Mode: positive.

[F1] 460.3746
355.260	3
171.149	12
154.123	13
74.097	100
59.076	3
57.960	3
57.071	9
Ranked ion formulas (unconfirmed): C24H50N3O5+, score 0.47. Fragments with one fitting formula: 171.149 C9H19N2O+, 74.097 C4H12N+. Retention time: 419 s.

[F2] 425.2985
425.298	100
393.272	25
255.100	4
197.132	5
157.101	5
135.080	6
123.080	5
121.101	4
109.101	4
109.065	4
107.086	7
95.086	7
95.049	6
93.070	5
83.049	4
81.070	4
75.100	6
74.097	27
Neutral losses: CH4O to 393.272. Fragments with one fitting formula: 121.101 C9H13+, 109.101 C8H13+, 109.065 C7H9O+, 107.086 C8H11+, 95.086 C7H11+, 95.049 C6H7O+, 93.070 C7H9+, 83.049 C5H7O+, 81.070 C6H9+. Retention time: 427 s.

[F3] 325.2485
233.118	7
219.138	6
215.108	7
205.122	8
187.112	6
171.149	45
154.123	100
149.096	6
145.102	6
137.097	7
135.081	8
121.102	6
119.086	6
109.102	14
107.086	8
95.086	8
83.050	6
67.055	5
Ion C18H33N2O3+, likely [M+H]+ of C18H32N2O3; structure open. Retention time: 428 s.
Annotated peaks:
  171.149: C9H19N2O+
  154.123: C9H16NO+
  149.096: C10H13O+
  145.102: C11H13+
  137.097: C9H13O+
  135.081: C9H11O+
  121.102: C9H13+
  119.086: C9H11+
  109.102: C8H13+
  107.086: C8H11+
  95.086: C7H11+
  83.050: C5H7O+
  67.055: C5H7+

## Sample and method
Source given for the study: environmental samples
Instrument: Q Exactive HF
Preparation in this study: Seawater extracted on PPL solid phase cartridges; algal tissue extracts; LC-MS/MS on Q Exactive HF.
Water position: Mid_water
Setting: kelp forest site 2
Material: seawater dissolved organic matter
Extract: PPL solid phase extraction
Data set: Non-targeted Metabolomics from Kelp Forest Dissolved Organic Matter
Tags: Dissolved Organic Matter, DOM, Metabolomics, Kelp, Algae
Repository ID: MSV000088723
